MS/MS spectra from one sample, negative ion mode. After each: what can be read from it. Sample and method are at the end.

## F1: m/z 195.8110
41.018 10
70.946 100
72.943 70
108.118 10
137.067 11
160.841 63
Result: Likely inorganic or metal-containing ion. Confidence 0.80. The spectrum may be mixed. It comes off at 6.1 min. Energy setting: 35.

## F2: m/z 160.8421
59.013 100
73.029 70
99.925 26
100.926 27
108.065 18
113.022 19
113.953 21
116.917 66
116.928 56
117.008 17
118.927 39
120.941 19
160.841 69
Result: Unknown. It comes off at 6.1 min. Energy setting: 35.

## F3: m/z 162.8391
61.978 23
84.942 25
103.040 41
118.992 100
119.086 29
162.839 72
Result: Unknown. It comes off at 6.1 min. Energy setting: 35.

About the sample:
Organism or sample type: Homo sapiens
Instrument: Thermo Orbitrap Fusion Lumos Tribrid
Run details: method: HILIC negative; clinical group: leukemia, short-term responder to CD19 CAR T therapy; time: day 28 after CAR T infusion; treatment: CD19 CAR T cell therapy; material: bone marrow serum; outcome: Short term responders
Title: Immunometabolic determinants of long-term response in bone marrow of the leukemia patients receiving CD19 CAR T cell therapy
